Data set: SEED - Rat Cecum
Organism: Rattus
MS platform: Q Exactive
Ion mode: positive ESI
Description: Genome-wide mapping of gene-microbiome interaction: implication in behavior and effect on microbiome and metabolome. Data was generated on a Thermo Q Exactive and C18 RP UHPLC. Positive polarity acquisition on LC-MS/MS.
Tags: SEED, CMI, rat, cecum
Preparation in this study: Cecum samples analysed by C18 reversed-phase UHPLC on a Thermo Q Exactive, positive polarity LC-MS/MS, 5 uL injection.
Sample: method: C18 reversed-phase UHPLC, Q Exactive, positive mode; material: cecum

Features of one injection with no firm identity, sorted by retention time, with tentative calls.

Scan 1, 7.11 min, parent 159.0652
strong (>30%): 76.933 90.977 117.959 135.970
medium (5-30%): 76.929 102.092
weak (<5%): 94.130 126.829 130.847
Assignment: Reads as inorganic or metal-containing ion.

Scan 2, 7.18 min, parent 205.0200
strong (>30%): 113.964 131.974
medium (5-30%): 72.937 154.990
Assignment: Reads as inorganic or metal-containing ion.

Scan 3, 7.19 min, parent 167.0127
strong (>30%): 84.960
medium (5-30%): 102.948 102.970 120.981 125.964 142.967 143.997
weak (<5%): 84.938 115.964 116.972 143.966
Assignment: Reads as inorganic or metal-containing ion.

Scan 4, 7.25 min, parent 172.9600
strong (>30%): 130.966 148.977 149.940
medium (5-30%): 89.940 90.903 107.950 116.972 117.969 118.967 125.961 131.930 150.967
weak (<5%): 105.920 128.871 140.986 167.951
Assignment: Reads as inorganic or metal-containing ion.

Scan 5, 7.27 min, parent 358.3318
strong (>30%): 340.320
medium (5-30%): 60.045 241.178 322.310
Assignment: Probably Cer 21:0;O2, C21H43NO3, as [M+H]+.
Annotated peaks: 60.045 C2H6NO+; 322.310 C21H40NO+ loss of 2 H2O; 340.320 C21H42NO2+ loss of H2O

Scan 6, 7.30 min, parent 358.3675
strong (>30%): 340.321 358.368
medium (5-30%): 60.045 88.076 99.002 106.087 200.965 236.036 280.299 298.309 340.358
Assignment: Best ion formula, uncertain: C22H48NO2+. A better scan would help confirm this.

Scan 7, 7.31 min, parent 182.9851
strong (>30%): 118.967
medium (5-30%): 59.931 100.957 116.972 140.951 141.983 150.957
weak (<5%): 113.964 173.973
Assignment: Reads as inorganic or metal-containing ion.

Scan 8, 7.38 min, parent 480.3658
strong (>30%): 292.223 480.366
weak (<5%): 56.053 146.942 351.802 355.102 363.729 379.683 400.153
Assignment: Ion formula C26H51NNaO5+; adduct and structure open. A better scan would help confirm this.

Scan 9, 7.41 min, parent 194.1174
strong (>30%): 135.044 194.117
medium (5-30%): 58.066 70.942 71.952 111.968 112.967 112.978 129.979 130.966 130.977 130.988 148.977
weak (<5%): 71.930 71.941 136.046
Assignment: C11H16NO2+; most likely C11H16NO2 as [M]+. No structure assigned.

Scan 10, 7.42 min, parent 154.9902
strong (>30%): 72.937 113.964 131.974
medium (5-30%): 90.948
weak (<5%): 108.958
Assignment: Reads as inorganic or metal-containing ion.

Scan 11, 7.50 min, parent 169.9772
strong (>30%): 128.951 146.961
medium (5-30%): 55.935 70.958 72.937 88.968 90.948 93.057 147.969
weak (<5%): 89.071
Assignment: Reads as inorganic or metal-containing ion.

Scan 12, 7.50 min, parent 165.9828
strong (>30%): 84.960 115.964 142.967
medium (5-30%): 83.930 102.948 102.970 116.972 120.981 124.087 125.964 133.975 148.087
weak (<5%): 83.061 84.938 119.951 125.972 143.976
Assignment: Reads as inorganic or metal-containing ion.

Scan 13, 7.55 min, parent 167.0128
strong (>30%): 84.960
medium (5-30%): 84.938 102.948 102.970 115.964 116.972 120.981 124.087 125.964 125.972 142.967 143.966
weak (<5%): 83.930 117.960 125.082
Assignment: Reads as inorganic or metal-containing ion.

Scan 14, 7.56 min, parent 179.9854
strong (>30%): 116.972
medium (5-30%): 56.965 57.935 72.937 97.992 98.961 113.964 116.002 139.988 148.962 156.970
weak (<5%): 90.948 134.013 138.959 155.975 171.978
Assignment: Reads as iron adduct ion (FeC5H6N3O+).

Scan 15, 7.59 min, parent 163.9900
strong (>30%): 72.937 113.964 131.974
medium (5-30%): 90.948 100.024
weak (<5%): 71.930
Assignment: Reads as inorganic or metal-containing ion.

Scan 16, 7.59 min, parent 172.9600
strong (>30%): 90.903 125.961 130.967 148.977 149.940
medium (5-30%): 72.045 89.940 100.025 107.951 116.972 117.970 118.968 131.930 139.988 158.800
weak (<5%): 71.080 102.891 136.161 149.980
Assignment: Reads as inorganic or metal-containing ion.

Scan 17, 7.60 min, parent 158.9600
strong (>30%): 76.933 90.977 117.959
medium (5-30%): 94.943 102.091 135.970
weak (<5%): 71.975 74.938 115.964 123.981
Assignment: Reads as inorganic or metal-containing ion.

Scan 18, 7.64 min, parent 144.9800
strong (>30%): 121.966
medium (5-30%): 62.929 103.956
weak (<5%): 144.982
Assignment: Reads as inorganic or metal-containing ion. A better scan would help confirm this.

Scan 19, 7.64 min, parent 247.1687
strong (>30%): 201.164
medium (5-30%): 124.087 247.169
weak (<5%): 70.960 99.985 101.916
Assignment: C16H23O2+; most likely C16H22O2 as [M+H]+. No structure assigned.
Candidates for C16H22O2 [M+H]+, with the chance of each: 2-[4-[(1R,2R)-2-methylcyclohexyl]phenyl]propanoic acid, CC(C(=O)O)c1ccc(C2CCCCC2C)cc1, p=0.22; CC1CC2CC1C1C2C2CC1C1(CCOC1=O)C2, p=0.05; not listed, p=0.73
Annotated peaks: 201.164 C15H21+ loss of CH2O2; 247.169 C16H23O2+ (precursor)
